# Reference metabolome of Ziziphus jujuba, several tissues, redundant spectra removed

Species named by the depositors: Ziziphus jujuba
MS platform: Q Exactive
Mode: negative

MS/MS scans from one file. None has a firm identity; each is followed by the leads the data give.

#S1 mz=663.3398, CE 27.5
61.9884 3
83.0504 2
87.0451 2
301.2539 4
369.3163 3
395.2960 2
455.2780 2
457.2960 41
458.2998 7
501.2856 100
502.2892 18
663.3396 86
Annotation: No formula scored well. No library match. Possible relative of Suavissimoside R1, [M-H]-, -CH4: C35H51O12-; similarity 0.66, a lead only.

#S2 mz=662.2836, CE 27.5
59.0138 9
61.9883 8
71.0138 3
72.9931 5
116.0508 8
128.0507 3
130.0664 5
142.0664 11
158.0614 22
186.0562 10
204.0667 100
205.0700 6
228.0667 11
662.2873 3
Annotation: Small ions: 142.0664 C10H8N-, 130.0664 C9H8N-, 116.0508 C8H6N-, 72.9931 C2HO3-, 59.0138 C2H3O2-. No formula scored well. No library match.

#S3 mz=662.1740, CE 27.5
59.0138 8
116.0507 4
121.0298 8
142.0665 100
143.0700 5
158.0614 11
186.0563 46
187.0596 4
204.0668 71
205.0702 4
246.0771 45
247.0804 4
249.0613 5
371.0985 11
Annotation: Small ions: 142.0665 C10H8N-, 59.0138 C2H3O2-. No formula scored well. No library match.

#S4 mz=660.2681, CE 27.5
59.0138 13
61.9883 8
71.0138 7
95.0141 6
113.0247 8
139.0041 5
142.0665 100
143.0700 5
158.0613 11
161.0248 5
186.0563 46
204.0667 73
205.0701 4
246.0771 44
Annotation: Small ions: 142.0665 C10H8N-, 113.0247 C5H5O3-, 95.0141 C5H3O2-, 71.0138 C3H3O2-, 59.0138 C2H3O2-. No formula scored well. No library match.

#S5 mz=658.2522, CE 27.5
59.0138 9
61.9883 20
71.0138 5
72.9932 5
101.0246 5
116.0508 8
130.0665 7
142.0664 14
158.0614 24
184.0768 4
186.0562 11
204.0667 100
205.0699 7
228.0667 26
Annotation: Small ions: 142.0664 C10H8N-, 130.0665 C9H8N-, 116.0508 C8H6N-, 72.9932 C2HO3-, 59.0138 C2H3O2-. No formula scored well. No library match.

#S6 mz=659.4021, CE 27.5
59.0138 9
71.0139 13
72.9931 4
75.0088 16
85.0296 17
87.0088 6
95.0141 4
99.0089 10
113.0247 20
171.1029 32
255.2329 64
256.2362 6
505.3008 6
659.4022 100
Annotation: Tentative formulas, best first: C34H59O12- (score 0.58, explains 88%); C35H55N4O8- (score 0.15, explains 92%). Assuming C34H59O12-: assigned ions: 255.2329 C16H31O2-, 171.1029 C9H15O3-, 113.0247 C5H5O3-, 99.0089 C4H3O3-, 95.0141 C5H3O2-, 87.0088 C3H3O3-, 85.0296 C4H5O2-, 75.0088 C2H3O3-, 72.9931 C2HO3-, 71.0139 C3H3O2-, 59.0138 C2H3O2-. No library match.

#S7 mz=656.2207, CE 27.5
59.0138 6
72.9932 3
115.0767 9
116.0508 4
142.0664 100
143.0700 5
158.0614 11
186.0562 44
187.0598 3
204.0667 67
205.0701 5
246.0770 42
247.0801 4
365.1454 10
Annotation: Small ions: 142.0664 C10H8N-, 115.0767 C6H11O2-, 59.0138 C2H3O2-. No formula scored well. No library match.

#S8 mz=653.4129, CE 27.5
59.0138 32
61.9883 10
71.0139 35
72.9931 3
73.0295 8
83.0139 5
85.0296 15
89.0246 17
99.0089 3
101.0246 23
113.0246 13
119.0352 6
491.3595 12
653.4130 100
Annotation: Small ions: 119.0352 C4H7O4-, 113.0246 C5H5O3-, 101.0246 C4H5O3-, 99.0089 C4H3O3-, 89.0246 C3H5O3-, 85.0296 C4H5O2-, 83.0139 C4H3O2-, 73.0295 C3H5O2-, 72.9931 C2HO3-, 71.0139 C3H3O2-, 59.0138 C2H3O2-. Possible markers: 113.0246 (hexuronic acid or hexose fragment), 89.0246 (lactate). Tentative formulas, best first: C33H57N4O9- (score 0.15, explains 97%). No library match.

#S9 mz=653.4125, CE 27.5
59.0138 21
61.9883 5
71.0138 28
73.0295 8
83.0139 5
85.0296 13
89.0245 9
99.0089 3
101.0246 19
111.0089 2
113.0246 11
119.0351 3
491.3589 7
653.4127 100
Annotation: Tentative formulas, best first: C33H57N4O9- (score 0.77, explains 100%); C32H61O13- (score 0.16, explains 95%). Assuming C33H57N4O9-: assigned ions: 491.3589 C26H51O8-, 119.0351 C4H7O4-, 113.0246 C5H5O3-, 111.0089 C5H3O3-, 101.0246 C4H5O3-, 99.0089 C4H3O3-, 89.0245 C3H5O3-, 85.0296 C4H5O2-, 83.0139 C4H3O2-, 73.0295 C3H5O2-, 71.0138 C3H3O2-, 59.0138 C2H3O2-. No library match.

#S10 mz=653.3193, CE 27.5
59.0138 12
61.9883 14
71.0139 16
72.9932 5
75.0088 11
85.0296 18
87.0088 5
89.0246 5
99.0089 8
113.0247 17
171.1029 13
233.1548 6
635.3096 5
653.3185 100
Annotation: Neutral losses: H2O to 635.3096. Small ions: 171.1029 C9H15O3-, 113.0247 C5H5O3-, 99.0089 C4H3O3-, 89.0246 C3H5O3-, 87.0088 C3H3O3-, 85.0296 C4H5O2-, 75.0088 C2H3O3-, 72.9932 C2HO3-, 71.0139 C3H3O2-, 59.0138 C2H3O2-. Possible markers: 113.0247 (hexuronic acid or hexose fragment), 89.0246 (lactate). Tentative formulas, best first: C34H45N4O9- (score 0.16, explains 100%). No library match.

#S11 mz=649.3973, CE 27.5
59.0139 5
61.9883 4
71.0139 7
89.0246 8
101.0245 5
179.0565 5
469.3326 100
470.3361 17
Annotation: Small ions: 101.0245 C4H5O3-, 89.0246 C3H5O3-, 71.0139 C3H3O2-, 59.0139 C2H3O2-. Tentative formulas, best first: C35H58N2O7P- (score 0.10, explains 97%). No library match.

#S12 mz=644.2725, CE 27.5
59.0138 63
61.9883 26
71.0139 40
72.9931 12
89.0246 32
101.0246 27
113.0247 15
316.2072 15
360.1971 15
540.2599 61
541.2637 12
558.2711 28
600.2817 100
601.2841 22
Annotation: Small ions: 113.0247 C5H5O3-, 101.0246 C4H5O3-, 89.0246 C3H5O3-, 72.9931 C2HO3-, 71.0139 C3H3O2-, 59.0138 C2H3O2-. Possible markers: 113.0247 (hexuronic acid or hexose fragment), 89.0246 (lactate). Tentative formulas, best first: C34H46NO7S2- (score 0.12, explains 95%); C33H42NO12- (score 0.10, explains 89%). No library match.

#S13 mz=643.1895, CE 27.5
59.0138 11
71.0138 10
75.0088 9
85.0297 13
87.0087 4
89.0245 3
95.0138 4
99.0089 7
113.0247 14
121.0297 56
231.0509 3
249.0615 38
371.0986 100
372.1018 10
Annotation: Small ions: 113.0247 C5H5O3-, 99.0089 C4H3O3-, 85.0297 C4H5O2-, 75.0088 C2H3O3-, 71.0138 C3H3O2-, 59.0138 C2H3O2-. No formula scored well. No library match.

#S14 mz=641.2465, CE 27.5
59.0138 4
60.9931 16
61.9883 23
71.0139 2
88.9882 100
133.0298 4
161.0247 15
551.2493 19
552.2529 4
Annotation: Tentative formulas, best first: C32H41N4O6S2- (score 0.14, explains 96%). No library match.

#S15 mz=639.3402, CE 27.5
59.0138 18 C2H3O2-
61.9883 18
71.0139 19 C3H3O2-
101.0246 13 C4H5O3-
171.1029 46 C9H15O3-
209.1185 19 C12H17O3-
211.1339 19 C12H19O3-
233.1547 37 C15H21O2-
249.1496 20 C15H21O3-
385.2382 25 C24H33O4-
403.2489 36 C24H35O5-
621.3293 100 C33H49O11-
622.3329 20
639.3392 49 C33H51O12- (precursor)
Annotation: Tentative composition C33H51O12-. Confidence 0.63.

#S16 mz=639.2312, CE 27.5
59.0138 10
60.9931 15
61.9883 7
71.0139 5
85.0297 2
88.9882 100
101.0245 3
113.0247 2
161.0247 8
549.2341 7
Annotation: Small ions: 71.0139 C3H3O2-, 59.0138 C2H3O2-. No formula scored well. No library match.

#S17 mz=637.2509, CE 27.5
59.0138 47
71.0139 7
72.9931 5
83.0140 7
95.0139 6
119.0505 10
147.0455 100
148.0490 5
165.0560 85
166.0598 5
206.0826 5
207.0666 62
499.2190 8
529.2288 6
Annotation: Small ions: 95.0139 C5H3O2-, 83.0140 C4H3O2-, 71.0139 C3H3O2-, 59.0138 C2H3O2-. Tentative formulas, best first: C32H37N4O10- (score 0.19, explains 96%). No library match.

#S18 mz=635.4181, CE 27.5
59.0138 6 C2H3O2-
71.0139 8 C3H3O2-
89.0245 10 C3H5O3-
101.0245 6 C4H5O3-
113.0247 3
119.0352 3
161.0456 2
179.0562 8 C6H11O6-
455.3529 100 C30H47O3-
456.3563 21
Annotation: Tentative composition C36H59O9-. Confidence 0.83.

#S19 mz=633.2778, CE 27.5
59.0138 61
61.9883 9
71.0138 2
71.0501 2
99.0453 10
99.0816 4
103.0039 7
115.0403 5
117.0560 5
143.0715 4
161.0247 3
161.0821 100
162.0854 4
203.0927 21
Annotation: Small ions: 161.0821 C7H13O4-, 115.0403 C5H7O3-, 103.0039 C3H3O4-, 99.0453 C5H7O2-, 59.0138 C2H3O2-. Tentative formulas, best first: C30H41N4O11- (score 0.08, explains 96%). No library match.

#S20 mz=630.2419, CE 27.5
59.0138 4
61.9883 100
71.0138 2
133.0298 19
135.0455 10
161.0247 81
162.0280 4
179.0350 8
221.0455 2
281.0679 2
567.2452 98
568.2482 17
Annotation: Tentative formulas, best first: C27H41N3O12P- (score 0.28, explains 93%). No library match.

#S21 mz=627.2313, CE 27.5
59.0138 68 C2H3O2-
149.0247 26 C8H5O3-
150.0325 54 C8H6O3-•
161.0245 6 C9H5O3-
164.0480 7
165.0558 81 C9H9O3-
179.0352 11 C9H7O4-
194.0586 13 C10H10O4-•
195.0665 100 C10H11O4-
209.0822 43 C11H13O4-
342.1104 6
357.1344 45 C20H21O6-
358.1383 6
405.1558 34 C21H25O8-
Annotation: [M+CH3COO]- of C27H36O13; a weak lead is Citrusin B, COc1cc(C(O)C(CO)Oc2c(OC)cc(C=CCO)cc2OC)ccc1OC1OC(CO)C(O)C(O)C1O or something close to it. Confidence 0.52.
Structure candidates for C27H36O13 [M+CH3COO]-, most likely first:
  Citrusin B, COc1cc(C(O)C(CO)Oc2c(OC)cc(C=CCO)cc2OC)ccc1OC1OC(CO)C(O)C(O)C1O (0.38)
  not listed (0.62)

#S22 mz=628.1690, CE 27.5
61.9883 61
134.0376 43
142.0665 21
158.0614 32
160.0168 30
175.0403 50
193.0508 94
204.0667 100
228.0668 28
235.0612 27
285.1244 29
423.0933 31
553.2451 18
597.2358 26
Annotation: Small ions: 142.0665 C10H8N-. No formula scored well. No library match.

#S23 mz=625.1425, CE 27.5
151.0039 10
178.9987 9
214.0271 7
242.0220 5
259.0240 5
270.0171 7
271.0245 43
287.0197 23
300.0277 5
301.0359 5 C15H9O7-
316.0226 94 C15H8O8-•
317.0285 19
463.0874 4 C21H19O12-
625.1422 100 C27H29O17- (precursor)
Annotation: [M-H]- of C27H30O17; a weak lead is myricetin 3-O-[beta-glucosyl-(1->2)-rhamnoside], CC1OC(Oc2c(-c3cc(O)c(O)c(O)c3)oc3cc(O)cc(O)c3c2=O)C(OC2OC(CO)C(O)C(O)C2O)C(O)C1O or something close to it. Confidence 0.53.
Structure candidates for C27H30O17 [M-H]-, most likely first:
  myricetin 3-O-[beta-glucosyl-(1->2)-rhamnoside], CC1OC(Oc2c(-c3cc(O)c(O)c(O)c3)oc3cc(O)cc(O)c3c2=O)C(OC2OC(CO)C(O)C(O)C2O)C(O)C1O (0.23)
  myricetin-3-rutinoside, CC1OC(OCC2OC(Oc3c(-c4cc(O)c(O)c(O)c4)oc4cc(O)cc(O)c4c3=O)C(O)C(O)C2O)C(O)C(O)C1O (0.13)
  CC1OC(Oc2c(-c3cc(O)c(O)c(O)c3)oc3cc(O)cc(O)c3c2=O)C(O)C(OC2OC(CO)C(O)C(O)C2O)C1O (0.05)
  not listed (0.59)

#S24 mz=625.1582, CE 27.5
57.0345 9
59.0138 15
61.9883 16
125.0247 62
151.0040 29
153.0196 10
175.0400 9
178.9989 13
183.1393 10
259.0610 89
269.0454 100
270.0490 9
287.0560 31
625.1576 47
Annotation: Small ions: 125.0247 C6H5O3-, 59.0138 C2H3O2-, 57.0345 C3H5O-. No formula scored well. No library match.

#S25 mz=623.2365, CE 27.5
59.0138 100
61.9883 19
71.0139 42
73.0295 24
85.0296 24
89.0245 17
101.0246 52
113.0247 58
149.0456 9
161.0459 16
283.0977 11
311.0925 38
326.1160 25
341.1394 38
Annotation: Small ions: 161.0459 C6H9O5-, 149.0456 C5H9O5-, 113.0247 C5H5O3-, 101.0246 C4H5O3-, 89.0245 C3H5O3-, 85.0296 C4H5O2-, 73.0295 C3H5O2-, 71.0139 C3H3O2-, 59.0138 C2H3O2-. Possible markers: 161.0459 (hexose fragment), 113.0247 (hexuronic acid or hexose fragment), 89.0245 (lactate). No formula scored well. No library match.

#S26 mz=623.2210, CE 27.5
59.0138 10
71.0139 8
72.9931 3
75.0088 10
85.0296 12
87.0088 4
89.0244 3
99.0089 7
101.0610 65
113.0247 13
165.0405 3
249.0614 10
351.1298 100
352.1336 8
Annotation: Small ions: 113.0247 C5H5O3-, 101.0610 C5H9O2-, 99.0089 C4H3O3-, 85.0296 C4H5O2-, 75.0088 C2H3O3-, 71.0139 C3H3O2-, 59.0138 C2H3O2-. No formula scored well. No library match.

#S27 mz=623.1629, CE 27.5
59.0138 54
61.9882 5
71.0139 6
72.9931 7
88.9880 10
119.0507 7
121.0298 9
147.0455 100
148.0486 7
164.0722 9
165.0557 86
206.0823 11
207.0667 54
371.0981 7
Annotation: Small ions: 72.9931 C2HO3-, 71.0139 C3H3O2-, 59.0138 C2H3O2-. No formula scored well. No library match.

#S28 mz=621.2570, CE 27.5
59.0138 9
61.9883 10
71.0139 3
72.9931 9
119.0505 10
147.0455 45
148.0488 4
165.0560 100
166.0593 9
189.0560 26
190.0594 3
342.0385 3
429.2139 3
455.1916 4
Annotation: Small ions: 72.9931 C2HO3-, 59.0138 C2H3O2-. No formula scored well. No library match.

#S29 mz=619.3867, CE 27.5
61.9884 6
145.0295 4
471.3479 100 C30H47O4-
472.3515 17
619.3809 6 C35H55O9- (precursor)
Annotation: Likely formula C35H56O9 ([M-H]-, ion C35H55O9-). Confidence 0.82.
Structure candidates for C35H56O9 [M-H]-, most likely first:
  CC1CCC2(C(=O)OC3OC(O)C(O)C(O)C3O)CCC3(C)C(=CCC4C5(C)CCC(O)C(C)(C)C5CCC43C)C2C1(C)O (0.13)
  not listed (0.87)
